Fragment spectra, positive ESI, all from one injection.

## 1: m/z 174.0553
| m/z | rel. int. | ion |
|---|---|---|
| 146.0601 | 100 | C9H8NO+ loss of CO |
| 174.0550 | 57 | precursor |
| 71.0499 | 11 |  |
| 169.0450 | 6 |  |
| 128.0499 | 5 | C9H6N+ loss of CH2O2 |
| 147.0636 | 5 |  |
| 156.1019 | 4 |  |
| 70.0659 | 2 |  |
Annotation: [M+H]+ of C10H7NO2; best candidate, uncertain: 2-quinolinecarboxylic acid, O=C(O)c1ccc2ccccc2n1. RT 1.1 min.
Chance of each structure for C10H7NO2 [M+H]+: 2-quinolinecarboxylic acid, O=C(O)c1ccc2ccccc2n1: 0.62; none of these: 0.38

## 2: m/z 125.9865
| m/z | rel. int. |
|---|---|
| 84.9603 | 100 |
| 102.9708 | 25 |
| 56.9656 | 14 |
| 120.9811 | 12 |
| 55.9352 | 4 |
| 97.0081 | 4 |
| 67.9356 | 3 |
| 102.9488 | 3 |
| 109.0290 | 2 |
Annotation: Likely calcium adduct ion: CaC3H4NO2+. RT 1.1 min.

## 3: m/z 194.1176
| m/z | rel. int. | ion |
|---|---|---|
| 194.1177 | 100 | precursor |
| 135.0442 | 55 | C8H7O2+ loss of C3H9N |
| 58.0660 | 17 | C3H8N+ loss of C8H8O2 |
| 70.0659 | 4 | C4H8N+ loss of C7H8O2 |
| 136.0476 | 3 |  |
| 107.0493 | 3 | C7H7O+ loss of C4H9NO |
| 84.9604 | 3 |  |
Annotation: [M]+ of C11H16NO2; best candidate, uncertain: (4-carboxyphenyl)methyl-trimethylazanium, C[N+](C)(C)Cc1ccc(C(=O)O)cc1. RT 1.1 min.
Chance of each structure for C11H16NO2 [M]+: (4-carboxyphenyl)methyl-trimethylazanium, C[N+](C)(C)Cc1ccc(C(=O)O)cc1: 0.57; (3-carboxyphenyl)methyl-trimethylazanium, C[N+](C)(C)Cc1cccc(C(=O)O)c1: 0.06; none of these: 0.37

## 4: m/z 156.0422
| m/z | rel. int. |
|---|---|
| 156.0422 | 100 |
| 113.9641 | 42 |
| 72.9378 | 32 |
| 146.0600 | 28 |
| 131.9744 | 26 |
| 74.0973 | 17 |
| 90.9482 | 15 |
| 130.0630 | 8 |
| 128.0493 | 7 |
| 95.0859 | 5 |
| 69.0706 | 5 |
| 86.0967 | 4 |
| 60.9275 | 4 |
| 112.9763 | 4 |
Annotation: Unassigned. RT 1.2 min.

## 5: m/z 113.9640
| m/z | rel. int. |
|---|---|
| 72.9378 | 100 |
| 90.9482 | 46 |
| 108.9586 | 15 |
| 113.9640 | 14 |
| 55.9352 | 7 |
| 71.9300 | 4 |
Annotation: Likely inorganic or metal-containing ion. RT 1.2 min.

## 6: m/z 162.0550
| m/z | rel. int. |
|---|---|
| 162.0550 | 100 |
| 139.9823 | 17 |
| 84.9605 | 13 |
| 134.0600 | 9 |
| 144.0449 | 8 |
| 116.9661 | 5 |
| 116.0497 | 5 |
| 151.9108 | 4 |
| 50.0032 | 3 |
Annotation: Ion formula probably C9H8NO2+. May be an in-source fragment. RT 1.4 min.

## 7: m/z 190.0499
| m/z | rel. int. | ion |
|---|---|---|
| 162.0550 | 100 | C9H8NO2+ loss of CO |
| 190.0503 | 12 | precursor |
| 56.9656 | 11 |  |
| 163.0583 | 5 |  |
| 144.0449 | 4 | C9H6NO+ loss of CH2O2 |
| 183.0319 | 3 |  |
| 86.8905 | 3 |  |
| 50.9274 | 2 |  |
Annotation: [M+H]+ of C10H7NO3; a weak lead is Kynurenic acid, O=C(O)c1cc(=O)c2ccccc2[nH]1 or something close to it. Class: Quinolines and derivatives. RT 1.5 min.
Chance of each structure for C10H7NO3 [M+H]+: Kynurenic acid, O=C(O)c1cc(=O)c2ccccc2[nH]1: 0.39; 8-hydroxy-2-quinolinecarboxylic acid, O=C(O)c1ccc2cccc(O)c2n1: 0.05; none of these: 0.56

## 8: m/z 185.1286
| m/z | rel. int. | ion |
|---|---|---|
| 126.0916 | 100 | C7H12NO+ loss of C2H5NO |
| 83.0862 | 30 | C6H11+ loss of C3H6N2O2 |
| 185.1287 | 22 | precursor |
| 140.1069 | 15 | C8H14NO+ loss of CH3NO |
| 86.0970 | 11 | C5H12N+ loss of C4H5NO2 |
| 55.0550 | 9 | C4H7+ loss of C5H10N2O2 |
| 84.9604 | 7 |  |
Annotation: Ion C9H17N2O2+, likely [M+H]+ of C9H16N2O2; structure open. RT 1.6 min.

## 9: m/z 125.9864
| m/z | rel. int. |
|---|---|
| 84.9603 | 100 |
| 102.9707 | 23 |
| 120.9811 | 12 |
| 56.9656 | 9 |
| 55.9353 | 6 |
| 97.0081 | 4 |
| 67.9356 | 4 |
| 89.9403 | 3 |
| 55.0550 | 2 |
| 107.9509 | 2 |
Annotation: Likely calcium adduct ion: CaC3H4NO2+. RT 1.6 min.

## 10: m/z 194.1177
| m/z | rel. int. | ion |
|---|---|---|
| 194.1177 | 100 | precursor |
| 135.0442 | 64 | C8H7O2+ loss of C3H9N |
| 58.0659 | 22 | C3H8N+ loss of C8H8O2 |
| 107.0495 | 4 | C7H7O+ loss of C4H9NO |
| 84.9605 | 3 |  |
| 136.0474 | 3 |  |
| 175.0078 | 2 |  |
Annotation: [M]+ of C11H16NO2; best candidate, uncertain: (4-carboxyphenyl)methyl-trimethylazanium, C[N+](C)(C)Cc1ccc(C(=O)O)cc1. RT 1.6 min.
Chance of each structure for C11H16NO2 [M]+: (4-carboxyphenyl)methyl-trimethylazanium, C[N+](C)(C)Cc1ccc(C(=O)O)cc1: 0.58; (3-carboxyphenyl)methyl-trimethylazanium, C[N+](C)(C)Cc1cccc(C(=O)O)c1: 0.06; none of these: 0.36

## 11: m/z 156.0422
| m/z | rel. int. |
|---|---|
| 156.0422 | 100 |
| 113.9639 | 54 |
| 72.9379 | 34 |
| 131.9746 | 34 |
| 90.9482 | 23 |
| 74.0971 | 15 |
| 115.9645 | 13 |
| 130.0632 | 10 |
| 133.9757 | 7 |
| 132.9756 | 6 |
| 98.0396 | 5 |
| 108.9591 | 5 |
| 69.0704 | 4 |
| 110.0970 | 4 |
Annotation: Not annotated. RT 1.7 min.

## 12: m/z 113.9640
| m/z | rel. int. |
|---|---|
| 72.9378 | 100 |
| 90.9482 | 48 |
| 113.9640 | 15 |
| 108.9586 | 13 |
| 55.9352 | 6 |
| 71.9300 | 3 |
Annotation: Likely inorganic or metal-containing ion. RT 1.7 min.

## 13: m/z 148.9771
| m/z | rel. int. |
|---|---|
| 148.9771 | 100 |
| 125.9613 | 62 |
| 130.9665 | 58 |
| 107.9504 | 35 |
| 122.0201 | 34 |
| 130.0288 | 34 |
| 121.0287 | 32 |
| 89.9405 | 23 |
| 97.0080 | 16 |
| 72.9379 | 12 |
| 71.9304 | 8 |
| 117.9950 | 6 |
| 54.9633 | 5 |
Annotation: Likely inorganic or metal-containing ion. RT 1.8 min.

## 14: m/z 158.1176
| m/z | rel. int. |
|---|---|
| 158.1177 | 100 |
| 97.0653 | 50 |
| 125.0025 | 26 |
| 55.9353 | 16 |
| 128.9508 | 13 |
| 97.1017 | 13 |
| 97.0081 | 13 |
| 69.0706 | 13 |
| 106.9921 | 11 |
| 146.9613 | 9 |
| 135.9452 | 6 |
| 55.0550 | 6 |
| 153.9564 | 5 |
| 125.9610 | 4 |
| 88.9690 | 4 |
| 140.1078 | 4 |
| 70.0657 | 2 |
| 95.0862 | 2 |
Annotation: Composition C8H16NO2+; not identified further. RT 2.0 min.

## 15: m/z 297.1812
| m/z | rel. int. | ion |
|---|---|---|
| 297.1813 | 100 | precursor |
| 197.1284 | 21 | C10H17N2O2+ loss of C5H8O2 |
| 97.0763 | 10 | C5H9N2+ |
| 282.4565 | 5 |  |
| 240.7050 | 5 |  |
| 192.3196 | 4 |  |
| 57.5470 | 4 |  |
Annotation: Ion formula probably C15H25N2O4+. This scan alone may not settle the call. RT 2.0 min.

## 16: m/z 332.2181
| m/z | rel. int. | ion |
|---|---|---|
| 173.1286 | 100 | C8H17N2O2+ loss of C7H13NO3 |
| 201.1232 | 26 | C9H17N2O3+ loss of C6H13NO2 |
| 72.0816 | 18 | C4H10N+ |
| 74.0609 | 10 | C3H8NO+ |
| 128.1075 | 8 | C7H14NO+ |
| 86.0972 | 7 | C5H12N+ |
| 101.0715 | 7 | C4H9N2O+ |
| 174.1330 | 6 |  |
| 209.9931 | 5 |  |
| 225.9149 | 4 |  |
| 78.0274 | 4 |  |
| 56.0674 | 4 |  |
| 54.9155 | 3 |  |
Annotation: Ion C15H30N3O5+, likely [M+H]+ of C15H29N3O5; structure open. Class: Carboxylic acids and derivatives. RT 2.0 min.
Chance of each structure for C15H29N3O5 [M+H]+: Thr-Val-Leu, CC(C)CC(NC(=O)C(NC(=O)C(N)C(C)O)C(C)C)C(=O)O: 0.21; Thr-Val-Ile, CCC(C)C(NC(=O)C(NC(=O)C(N)C(C)O)C(C)C)C(=O)O: 0.09; none of these: 0.70

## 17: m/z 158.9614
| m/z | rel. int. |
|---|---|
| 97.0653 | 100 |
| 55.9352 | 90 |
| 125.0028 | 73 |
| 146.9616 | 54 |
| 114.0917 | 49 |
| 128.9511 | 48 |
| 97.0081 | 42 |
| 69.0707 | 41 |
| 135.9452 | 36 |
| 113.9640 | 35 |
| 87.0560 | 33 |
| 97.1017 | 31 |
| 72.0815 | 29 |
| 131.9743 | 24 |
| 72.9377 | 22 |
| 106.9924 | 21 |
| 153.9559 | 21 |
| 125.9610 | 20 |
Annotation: Likely iron adduct ion: FeC3H5NO3+. This scan alone may not settle the call. RT 2.0 min.

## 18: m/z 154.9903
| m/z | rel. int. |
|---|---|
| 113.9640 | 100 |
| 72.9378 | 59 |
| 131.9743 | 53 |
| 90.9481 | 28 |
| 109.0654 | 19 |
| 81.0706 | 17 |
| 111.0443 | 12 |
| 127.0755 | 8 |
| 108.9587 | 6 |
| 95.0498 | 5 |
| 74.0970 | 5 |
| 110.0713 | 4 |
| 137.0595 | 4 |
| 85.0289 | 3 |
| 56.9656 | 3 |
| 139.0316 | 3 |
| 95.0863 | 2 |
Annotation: Likely inorganic or metal-containing ion. RT 2.1 min.

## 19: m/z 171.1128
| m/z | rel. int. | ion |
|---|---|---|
| 72.0815 | 100 | C4H10N+ loss of C4H5NO2 |
| 143.1179 | 26 | C7H15N2O+ loss of CO |
| 148.9771 | 17 |  |
| 86.0971 | 11 | C5H12N+ loss of C3H3NO2 |
| 130.9665 | 7 |  |
| 89.0716 | 5 | C3H9N2O+ loss of C5H6O |
| 107.9507 | 4 |  |
| 125.9616 | 4 |  |
| 73.0848 | 3 |  |
| 55.0550 | 3 |  |
| 128.0616 | 2 |  |
| 75.0561 | 2 |  |
| 72.0453 | 2 |  |
Annotation: Ion C8H15N2O2+, likely [M+H]+ of C8H14N2O2; structure open. Class: Carboxylic acids and derivatives. RT 2.1 min.
Chance of each structure for C8H14N2O2 [M+H]+: 2-methyl-5-propan-2-yl-2,5-dihydropyrazine-3,6-diol, CC1N=C(O)C(C(C)C)N=C1O: 0.35; none of these: 0.65

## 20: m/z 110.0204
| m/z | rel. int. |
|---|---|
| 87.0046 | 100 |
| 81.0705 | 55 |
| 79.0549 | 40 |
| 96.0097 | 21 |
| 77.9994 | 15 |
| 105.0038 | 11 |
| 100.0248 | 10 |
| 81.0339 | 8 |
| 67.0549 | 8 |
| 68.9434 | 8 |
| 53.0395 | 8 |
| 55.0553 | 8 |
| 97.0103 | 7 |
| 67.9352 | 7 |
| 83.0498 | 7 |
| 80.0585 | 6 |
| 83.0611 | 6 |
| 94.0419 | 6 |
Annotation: Likely magnesium adduct ion: MgC2H4N3O+. This scan alone may not settle the call. RT 2.1 min.

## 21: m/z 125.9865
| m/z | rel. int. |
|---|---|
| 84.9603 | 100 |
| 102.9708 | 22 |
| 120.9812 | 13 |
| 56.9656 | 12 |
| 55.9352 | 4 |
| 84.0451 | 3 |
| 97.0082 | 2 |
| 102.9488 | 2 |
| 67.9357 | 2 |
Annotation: Likely calcium adduct ion: CaC3H4NO2+. RT 2.1 min.

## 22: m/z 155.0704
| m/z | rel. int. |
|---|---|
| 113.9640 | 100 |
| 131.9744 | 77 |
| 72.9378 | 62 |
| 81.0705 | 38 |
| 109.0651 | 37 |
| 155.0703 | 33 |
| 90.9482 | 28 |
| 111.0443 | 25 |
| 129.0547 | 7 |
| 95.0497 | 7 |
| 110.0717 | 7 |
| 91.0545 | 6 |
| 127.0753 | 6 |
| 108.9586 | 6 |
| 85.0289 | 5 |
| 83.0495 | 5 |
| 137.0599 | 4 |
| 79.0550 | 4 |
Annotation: Composition C8H11O3+; not identified further. Some main peaks are unassigned, so the spectrum may be mixed. RT 2.2 min.

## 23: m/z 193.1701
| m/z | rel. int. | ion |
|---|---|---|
| 123.0919 | 100 | C7H11N2+ loss of C5H10 |
| 193.1701 | 90 | precursor |
| 135.0442 | 29 |  |
| 71.0863 | 12 | C5H11+ loss of C7H10N2 |
| 133.1013 | 10 | C10H13+ loss of C2H8N2 |
| 147.0636 | 9 |  |
| 58.0659 | 8 | C3H8N+ loss of C9H13N |
| 124.0955 | 4 |  |
| 175.1121 | 2 |  |
| 84.9605 | 2 |  |
| 146.0609 | 2 |  |
Annotation: Ion formula probably C12H21N2+. RT 2.3 min.

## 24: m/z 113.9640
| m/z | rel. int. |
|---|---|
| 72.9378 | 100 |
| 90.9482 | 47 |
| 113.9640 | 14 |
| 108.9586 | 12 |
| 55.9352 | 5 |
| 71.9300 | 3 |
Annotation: Likely iron adduct ion: FeC2H4NO+. RT 2.3 min.

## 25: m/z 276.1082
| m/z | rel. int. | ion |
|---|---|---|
| 138.0551 | 100 | C7H8NO2+ loss of C4H10O5 |
| 168.0653 | 17 | C8H10NO3+ loss of C3H8O4 |
| 120.0808 | 10 | C8H10N+ loss of C3H8O7 |
| 126.0549 | 9 | C6H8NO2+ loss of C5H10O5 |
| 84.0814 | 9 | C5H10N+ loss of C6H8O7 |
| 129.1020 | 7 |  |
| 86.0971 | 6 | C5H12N+ loss of C6H6O7 |
| 146.1496 | 6 |  |
| 84.9734 | 6 |  |
| 118.1254 | 5 |  |
Annotation: Ion formula probably C11H18NO7+. RT 2.3 min.
Chance of each structure: CC(O)=NC1C2OCC(O2)C(O)C1OC(C)C(=O)O as [M+H]+: 0.17; N-Acetylmuramic Acid, CC(=O)NC1C(O)OC(CO)C(O)C1OC(C)C(=O)O as [M+H-H2O]+: 0.17; C=CC(=O)N(C(C)=O)C1C(O)OC(CO)C(O)C1O as [M+H]+: 0.16; none of these: 0.50

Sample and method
Source: Rattus norvegicus
Mass spectrometer: Q Exactive
Method: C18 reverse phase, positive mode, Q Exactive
Extract: methanol-water methanol-water (1:1)
Material: feces
Time: time point 4
Sleep: sleep deprivation
Treatment: prebiotic diet (GOS and polydextrose)
Strain: Sprague Dawley
Latitude and longitude as deposited: 42.06 N, 87.67 W
Dataset: ONR Primary - Stool and Plasma
Tags: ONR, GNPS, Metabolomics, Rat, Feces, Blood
